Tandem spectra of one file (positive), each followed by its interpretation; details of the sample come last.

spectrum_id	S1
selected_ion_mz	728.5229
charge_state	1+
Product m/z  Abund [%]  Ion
599.504  100  C39H67O4+
600.507  53
81.070  41  C6H9+
95.086  36  C7H11+
109.101  18  C8H13+
601.515  15
93.070  13  C7H9+
169.026  12  C4H10O5P+
123.117  11  C9H15+
121.101  10  C9H13+
//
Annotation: Likely CCCCCC=CCC=CCCCCCCCC(=O)OCC(COP(=O)(O)OC)OC(=O)CCCCCCCC=CCC=CCCCCC or a close isomer (C40H71O8P, [M+NH4]+). It comes off at 384 s.
Possible structures for C40H71O8P [M+NH4]+ (probability): CCCCCC=CCC=CCCCCCCCC(=O)OCC(COP(=O)(O)OC)OC(=O)CCCCCCCC=CCC=CCCCCC: 72% | CCC=CCC=CCC=CCCCCCCCCCC(=O)OC(COC(=O)CCCCCCCC=CCCCCCC)COP(=O)(O)OC: 3% | none of these: 25%

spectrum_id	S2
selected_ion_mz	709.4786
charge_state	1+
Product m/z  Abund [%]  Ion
134.982  100  CH5NaO4P+
597.486  61
598.489  29
599.501  28  C37H68NaO4+
95.086  23  C7H11+
81.070  23  C6H9+
709.477  20  C38H71NaO8P+ (precursor)
575.505  14
109.101  11  C8H13+
83.086  7  C6H11+
//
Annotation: [M+Na]+ of C38H71O8P; a weak lead is CCCCCC=CCC=CCCCCCCCCCC(=O)OC(COC(=O)CCCCCCCCCCCCC)COP(=O)(O)OC or something close to it. It comes off at 391 s.
Possible structures for C38H71O8P [M+Na]+ (probability): CCCCCC=CCC=CCCCCCCCC(=O)OC(COC(=O)CCCCCCCCCCCCCCC)COP(=O)(O)OC: 21% | CCCC=CCC=CCCCCCCCC(=O)OC(COC(=O)CCCCCCCCCCCCCCCCC)COP(=O)(O)OC: 4% | CCCCCC=CCC=CCCCCCCCCCC(=O)OC(COC(=O)CCCCCCCCCCCCC)COP(=O)(O)OC: 3% | CCCCCCC=CCC=CCCCCCCCC(=O)OC(COC(=O)CCCCCCCCCCCCCC)COP(=O)(O)OC: 3% | none of these: 69%

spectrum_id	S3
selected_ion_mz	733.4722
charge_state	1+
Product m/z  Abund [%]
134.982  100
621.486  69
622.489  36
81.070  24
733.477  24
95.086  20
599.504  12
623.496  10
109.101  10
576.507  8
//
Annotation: Small ions: 109.101 C8H13+, 95.086 C7H11+, 81.070 C6H9+. It comes off at 387 s.

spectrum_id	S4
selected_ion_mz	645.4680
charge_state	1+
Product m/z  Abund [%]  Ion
645.467  100  C37H66NaO7+ (precursor)
177.055  57  C10H9O3+
102.068  56
333.203  50  C18H30NaO4+
89.060  43
335.219  42  C18H32NaO4+
117.091  39  C6H13O2+
80.055  34
124.081  33
190.120  32
//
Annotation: Tentative composition C37H66NaO7+. A better scan would help confirm this. It comes off at 389 s.
Possible structures for C37H66O7 [M+Na]+ (probability): Bullatacin, CCCCCCCCCCC(O)C1CCC(C2CCC(C(O)CCCCCCCCCCC(O)CC3=CC(C)OC3=O)O2)O1: 18% | Squamocin, CCCCCCC(O)CCCC(O)C1CCC(C2CCC(C(O)CCCCCCCCCCCCC3=CC(C)OC3=O)O2)O1: 5% | Squamostatin-D, CCCCCCCCCCC(O)C1CCC(C(O)CCC(O)C2CCC(CCCCCCCCCC3=CC(C)OC3=O)O2)O1: 4% | none of these: 73%

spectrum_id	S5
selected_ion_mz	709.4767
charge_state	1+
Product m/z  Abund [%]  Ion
134.982  100  CH5NaO4P+
597.485  61
598.489  30
599.501  28  C37H68NaO4+
709.478  22  C38H71NaO8P+ (precursor)
81.070  21  C6H9+
95.086  21  C7H11+
575.504  14
109.101  9  C8H13+
102.068  7
//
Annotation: [M+Na]+ of C38H71O8P; a weak lead is CCCCCC=CCC=CCCCCCCCCCC(=O)OC(COC(=O)CCCCCCCCCCCCC)COP(=O)(O)OC or something close to it. Class: Glycerophospholipids. It comes off at 385 s.
Possible structures for C38H71O8P [M+Na]+ (probability): CCCCCC=CCC=CCCCCCCCC(=O)OC(COC(=O)CCCCCCCCCCCCCCC)COP(=O)(O)OC: 21% | CCCC=CCC=CCCCCCCCC(=O)OC(COC(=O)CCCCCCCCCCCCCCCCC)COP(=O)(O)OC: 4% | CCCCCC=CCC=CCCCCCCCCCC(=O)OC(COC(=O)CCCCCCCCCCCCC)COP(=O)(O)OC: 3% | CCCCCCC=CCC=CCCCCCCCC(=O)OC(COC(=O)CCCCCCCCCCCCCC)COP(=O)(O)OC: 3% | none of these: 69%

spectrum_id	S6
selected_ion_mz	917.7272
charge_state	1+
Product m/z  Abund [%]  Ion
917.722  100  C57H98NaO7+ (precursor)
81.070  28  C6H9+
95.086  22  C7H11+
637.489  22
89.061  19
117.092  18
124.082  17
87.045  17  C4H7O2+
319.228  15  C20H31O3+
133.087  13
//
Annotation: Tentative composition C57H98NaO7+. A better scan would help confirm this. It comes off at 383 s.

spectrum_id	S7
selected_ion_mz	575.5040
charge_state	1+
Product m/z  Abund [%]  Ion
575.504  100  C37H67O4+ (precursor)
95.086  83  C7H11+
81.070  82  C6H9+
109.101  47  C8H13+
83.086  30  C6H11+
85.101  24  C6H13+
93.070  22  C7H9+
123.117  22  C9H15+
97.102  19
107.086  15  C8H11+
//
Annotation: Tentative composition C37H67O4+. The call may need more than this one scan. It comes off at 387 s.

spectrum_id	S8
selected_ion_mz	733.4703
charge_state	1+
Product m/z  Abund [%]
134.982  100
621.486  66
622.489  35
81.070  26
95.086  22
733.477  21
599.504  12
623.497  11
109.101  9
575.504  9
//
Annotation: Small ions: 109.101 C8H13+, 95.086 C7H11+, 81.070 C6H9+. It comes off at 381 s.

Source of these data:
Organism: Zea mays
Acquired on: Q-Exactive
Preparation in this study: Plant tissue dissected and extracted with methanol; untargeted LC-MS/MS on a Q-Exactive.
Material: corn plant tissue
Extract: methanol
Treatment: untreated control
Study: Corn-Bacillus Interaction V
